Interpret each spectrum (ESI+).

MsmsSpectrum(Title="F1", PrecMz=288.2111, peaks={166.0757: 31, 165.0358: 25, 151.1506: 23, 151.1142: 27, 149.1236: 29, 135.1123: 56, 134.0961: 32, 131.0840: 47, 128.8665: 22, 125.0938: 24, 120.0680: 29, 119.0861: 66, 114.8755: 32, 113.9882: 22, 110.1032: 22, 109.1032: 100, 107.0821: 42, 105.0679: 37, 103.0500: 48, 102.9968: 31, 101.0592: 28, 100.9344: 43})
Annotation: Unknown. RT = 30.8 min

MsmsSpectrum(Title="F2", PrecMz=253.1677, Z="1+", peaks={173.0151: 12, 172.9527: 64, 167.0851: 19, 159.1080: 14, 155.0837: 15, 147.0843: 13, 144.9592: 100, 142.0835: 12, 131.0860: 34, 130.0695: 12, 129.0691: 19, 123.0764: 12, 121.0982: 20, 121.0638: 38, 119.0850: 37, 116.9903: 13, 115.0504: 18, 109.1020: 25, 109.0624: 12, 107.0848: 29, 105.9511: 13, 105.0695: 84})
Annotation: Small ions: 131.0860 C10H11+, 115.0504 C4H7N2O2+. RT = 31.1 min

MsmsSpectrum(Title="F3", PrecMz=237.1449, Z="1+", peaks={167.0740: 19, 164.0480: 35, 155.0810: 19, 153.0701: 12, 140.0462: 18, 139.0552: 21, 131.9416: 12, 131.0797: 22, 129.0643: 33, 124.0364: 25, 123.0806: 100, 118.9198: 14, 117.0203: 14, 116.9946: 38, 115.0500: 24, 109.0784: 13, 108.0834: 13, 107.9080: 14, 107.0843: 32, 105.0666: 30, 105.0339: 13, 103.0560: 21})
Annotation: Unknown. RT = 31.1 min

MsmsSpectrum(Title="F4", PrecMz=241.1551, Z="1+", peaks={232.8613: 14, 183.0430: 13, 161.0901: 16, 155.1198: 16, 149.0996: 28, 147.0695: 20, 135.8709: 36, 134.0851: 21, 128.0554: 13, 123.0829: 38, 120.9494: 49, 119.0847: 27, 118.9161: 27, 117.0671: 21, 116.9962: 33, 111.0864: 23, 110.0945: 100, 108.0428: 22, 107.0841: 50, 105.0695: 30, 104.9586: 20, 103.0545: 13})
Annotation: Best ion formula, uncertain: C12H21N2O3+. A better scan would help confirm this. Some main peaks are unassigned, so the spectrum may be mixed. RT = 31.5 min

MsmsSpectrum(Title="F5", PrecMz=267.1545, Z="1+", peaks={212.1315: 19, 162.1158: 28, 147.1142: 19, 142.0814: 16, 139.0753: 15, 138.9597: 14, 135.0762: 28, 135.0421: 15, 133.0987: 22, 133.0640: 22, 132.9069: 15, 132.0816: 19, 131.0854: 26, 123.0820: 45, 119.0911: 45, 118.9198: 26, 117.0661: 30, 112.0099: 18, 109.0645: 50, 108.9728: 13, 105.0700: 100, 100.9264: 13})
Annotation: Small ions: 117.0661 C4H9N2O2+, 105.0700 C8H9+. RT = 31.5 min

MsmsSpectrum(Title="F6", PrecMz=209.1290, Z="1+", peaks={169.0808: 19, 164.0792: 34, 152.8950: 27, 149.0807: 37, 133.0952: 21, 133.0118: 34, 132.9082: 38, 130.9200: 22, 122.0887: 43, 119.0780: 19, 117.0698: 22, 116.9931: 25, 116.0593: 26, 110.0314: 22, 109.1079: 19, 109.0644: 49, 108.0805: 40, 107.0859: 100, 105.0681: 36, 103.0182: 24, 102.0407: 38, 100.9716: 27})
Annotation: Best ion formula, uncertain: C11H17N2O2+. A better scan would help confirm this. Some main peaks are unassigned, so the spectrum may be mixed. RT = 31.7 min

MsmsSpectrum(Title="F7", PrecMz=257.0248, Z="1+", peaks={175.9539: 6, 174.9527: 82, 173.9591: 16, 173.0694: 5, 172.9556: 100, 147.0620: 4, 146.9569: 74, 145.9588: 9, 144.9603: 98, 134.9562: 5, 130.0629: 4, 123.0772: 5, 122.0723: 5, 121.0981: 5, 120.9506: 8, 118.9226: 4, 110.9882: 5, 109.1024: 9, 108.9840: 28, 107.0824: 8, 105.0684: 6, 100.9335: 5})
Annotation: Likely inorganic or metal-containing ion. RT = 31.8 min

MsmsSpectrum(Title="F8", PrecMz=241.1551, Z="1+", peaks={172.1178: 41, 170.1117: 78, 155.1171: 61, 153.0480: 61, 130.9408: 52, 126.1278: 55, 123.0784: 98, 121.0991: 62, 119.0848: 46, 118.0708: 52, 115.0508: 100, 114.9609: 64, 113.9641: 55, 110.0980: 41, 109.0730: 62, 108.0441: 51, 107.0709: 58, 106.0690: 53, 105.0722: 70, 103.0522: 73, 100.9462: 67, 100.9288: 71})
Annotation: Best ion formula, uncertain: C12H21N2O3+. A better scan would help confirm this. Some main peaks are unassigned, so the spectrum may be mixed. RT = 31.9 min

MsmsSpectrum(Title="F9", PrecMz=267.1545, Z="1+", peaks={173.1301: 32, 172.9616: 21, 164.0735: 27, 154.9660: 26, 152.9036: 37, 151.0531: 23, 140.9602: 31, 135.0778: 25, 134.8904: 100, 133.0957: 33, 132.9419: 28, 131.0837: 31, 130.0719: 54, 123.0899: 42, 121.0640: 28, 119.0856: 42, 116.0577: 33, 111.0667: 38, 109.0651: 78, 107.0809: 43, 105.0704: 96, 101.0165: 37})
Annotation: Small ions: 119.0856 C9H11+, 111.0667 C4H7N4+, 109.0651 C7H9O+, 105.0704 C8H9+. RT = 32.0 min

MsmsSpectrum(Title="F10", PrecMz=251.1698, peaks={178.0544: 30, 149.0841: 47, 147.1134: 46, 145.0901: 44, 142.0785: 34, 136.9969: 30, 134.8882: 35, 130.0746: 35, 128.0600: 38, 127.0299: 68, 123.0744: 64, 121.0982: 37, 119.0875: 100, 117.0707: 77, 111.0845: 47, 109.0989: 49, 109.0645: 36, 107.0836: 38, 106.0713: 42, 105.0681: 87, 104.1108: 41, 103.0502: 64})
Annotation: Small ions: 103.0502 C3H7N2O2+. RT = 32.4 min

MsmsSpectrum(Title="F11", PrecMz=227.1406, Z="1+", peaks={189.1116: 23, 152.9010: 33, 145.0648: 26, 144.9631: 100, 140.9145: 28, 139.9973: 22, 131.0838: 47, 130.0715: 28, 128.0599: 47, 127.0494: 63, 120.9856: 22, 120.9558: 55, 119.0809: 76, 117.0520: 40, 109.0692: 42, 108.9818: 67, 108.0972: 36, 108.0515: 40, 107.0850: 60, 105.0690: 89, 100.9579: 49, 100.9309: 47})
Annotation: No annotation. RT = 32.4 min

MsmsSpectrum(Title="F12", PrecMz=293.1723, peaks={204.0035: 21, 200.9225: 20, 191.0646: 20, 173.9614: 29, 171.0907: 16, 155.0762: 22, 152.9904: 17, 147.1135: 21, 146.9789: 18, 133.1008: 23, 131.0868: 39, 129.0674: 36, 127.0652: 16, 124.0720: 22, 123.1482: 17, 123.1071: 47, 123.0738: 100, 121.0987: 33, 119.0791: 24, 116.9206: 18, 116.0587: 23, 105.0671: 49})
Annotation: Mass differences fit C6H10O4 to 147.1135. RT = 32.6 min

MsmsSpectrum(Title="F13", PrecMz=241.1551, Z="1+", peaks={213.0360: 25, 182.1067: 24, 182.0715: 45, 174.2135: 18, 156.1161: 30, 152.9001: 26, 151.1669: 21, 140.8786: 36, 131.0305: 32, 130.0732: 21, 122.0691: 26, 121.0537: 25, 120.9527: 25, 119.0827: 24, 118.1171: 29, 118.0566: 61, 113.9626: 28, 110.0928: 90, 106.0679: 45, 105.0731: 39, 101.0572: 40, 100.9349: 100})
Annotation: Best ion formula, uncertain: C12H21N2O3+. A better scan would help confirm this. Some main peaks are unassigned, so the spectrum may be mixed. RT = 33.1 min

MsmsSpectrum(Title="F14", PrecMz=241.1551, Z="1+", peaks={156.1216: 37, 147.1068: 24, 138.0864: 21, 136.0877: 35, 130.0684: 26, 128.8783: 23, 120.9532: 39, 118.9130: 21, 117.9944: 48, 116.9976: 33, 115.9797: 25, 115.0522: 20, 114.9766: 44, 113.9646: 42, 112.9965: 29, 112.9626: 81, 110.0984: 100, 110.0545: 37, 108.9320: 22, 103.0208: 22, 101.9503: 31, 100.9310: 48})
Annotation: Best ion formula, uncertain: C12H21N2O3+. A better scan would help confirm this. Some main peaks are unassigned, so the spectrum may be mixed. RT = 39.4 min

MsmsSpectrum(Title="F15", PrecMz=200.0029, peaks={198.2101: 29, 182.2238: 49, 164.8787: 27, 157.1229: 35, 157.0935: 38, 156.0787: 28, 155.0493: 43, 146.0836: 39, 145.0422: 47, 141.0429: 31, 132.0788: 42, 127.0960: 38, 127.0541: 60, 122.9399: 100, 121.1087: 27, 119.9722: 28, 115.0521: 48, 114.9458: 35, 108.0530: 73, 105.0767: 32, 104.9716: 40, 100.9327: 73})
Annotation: No confident match or formula. RT = 39.5 min

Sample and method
Listed for the study as a whole: rat, mouse
Instrument: 6530 QTOF/MS
Preparation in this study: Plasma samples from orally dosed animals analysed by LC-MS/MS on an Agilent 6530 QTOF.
Time: 2 h
Material: plasma
Project: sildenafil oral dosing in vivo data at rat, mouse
